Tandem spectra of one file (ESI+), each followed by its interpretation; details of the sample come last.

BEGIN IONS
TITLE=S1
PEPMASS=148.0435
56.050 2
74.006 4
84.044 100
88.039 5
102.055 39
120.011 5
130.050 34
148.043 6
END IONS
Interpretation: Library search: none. No confident formula. By mass alone: 102.055 C4H8NO2+, 88.039 C3H6NO2+, 84.044 C4H6NO+. Possible markers: 84.044 (glutamate or glutamine fragment). Eluted at 1.7 min.

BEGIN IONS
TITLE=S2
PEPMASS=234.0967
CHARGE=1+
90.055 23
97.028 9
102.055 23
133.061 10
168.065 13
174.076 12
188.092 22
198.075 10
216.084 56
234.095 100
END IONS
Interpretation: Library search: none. No confident formula. Neutral losses: 2 H2O to 198.075, CH2O2 to 188.092, C2H4O2 to 174.076, C5H8O4 to 102.055. By mass alone: 174.076 C7H12NO4+, 168.065 C8H10NO3+, 102.055 C4H8NO2+, 97.028 C5H5O2+, 90.055 C3H8NO2+. Eluted at 1.6 min.

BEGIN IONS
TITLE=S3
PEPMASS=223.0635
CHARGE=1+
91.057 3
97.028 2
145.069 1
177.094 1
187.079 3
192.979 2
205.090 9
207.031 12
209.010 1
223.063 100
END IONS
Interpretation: Likely siloxane background ion. Estimated probability 0.95. Eluted at 1.7 min.

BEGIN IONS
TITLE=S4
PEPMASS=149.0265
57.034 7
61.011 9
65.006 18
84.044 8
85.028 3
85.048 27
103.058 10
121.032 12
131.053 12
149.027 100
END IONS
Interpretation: Composition C5H9O3S+; not identified further. Eluted at 1.6 min.

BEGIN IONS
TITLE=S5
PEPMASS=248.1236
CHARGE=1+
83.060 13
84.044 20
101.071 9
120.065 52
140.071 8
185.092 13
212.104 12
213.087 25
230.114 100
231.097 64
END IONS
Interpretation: Tentatively Glutaminyl-threonine, CC(O)C(NC(=O)C(N)CCC(N)=O)C(=O)O or a related isomer (C9H17N3O5, [M+H]+). Estimated probability 0.59. Eluted at 1.9 min.
Chance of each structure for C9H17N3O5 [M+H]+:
0.59 Glutaminyl-threonine, CC(O)C(NC(=O)C(N)CCC(N)=O)C(=O)O
0.41 other
Peak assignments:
m/z 231.097 C9H15N2O5+
m/z 230.114 C9H16N3O4+
m/z 213.087 C9H13N2O4+
m/z 212.104 C9H14N3O3+
m/z 185.092 C8H13N2O3+
m/z 140.071 C7H10NO2+
m/z 120.065 C4H10NO3+
m/z 101.071 C4H9N2O+
m/z 84.044 C4H6NO+
m/z 83.060 C4H7N2+

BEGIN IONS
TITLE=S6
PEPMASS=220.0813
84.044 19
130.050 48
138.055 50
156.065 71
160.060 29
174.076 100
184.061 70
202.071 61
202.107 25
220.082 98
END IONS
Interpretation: Likely formula C8H13NO6 ([M+H]+, ion C8H14NO6+). Likely class: Carboxylic acids and derivatives. Estimated probability 0.86. Eluted at 1.7 min.
Peak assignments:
m/z 220.082 precursor
m/z 202.071 C8H12NO5+
m/z 184.061 C8H10NO4+
m/z 174.076 C7H12NO4+
m/z 160.060 C6H10NO4+
m/z 156.065 C7H10NO3+
m/z 138.055 C7H8NO2+
m/z 130.050 C5H8NO3+
m/z 84.044 C4H6NO+

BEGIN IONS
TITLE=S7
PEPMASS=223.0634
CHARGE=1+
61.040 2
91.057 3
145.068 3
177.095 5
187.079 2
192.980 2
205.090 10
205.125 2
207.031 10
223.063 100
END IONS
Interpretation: Likely siloxane background ion. Estimated probability 0.95. Eluted at 1.6 min.

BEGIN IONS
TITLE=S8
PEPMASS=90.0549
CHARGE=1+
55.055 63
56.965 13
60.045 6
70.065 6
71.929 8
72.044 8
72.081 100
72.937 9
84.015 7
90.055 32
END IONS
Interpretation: Composition C3H8NO2+; not identified further. Possibly formed in the source. Much of the strong signal is not assigned to this ion. Eluted at 1.8 min.

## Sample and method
Organism: Homo sapiens
Sample metadata: treatment: omnivore diet; extract: wet; method: LC-MS/MS positive, data-dependent MS2 setting IE1; material: stool
Data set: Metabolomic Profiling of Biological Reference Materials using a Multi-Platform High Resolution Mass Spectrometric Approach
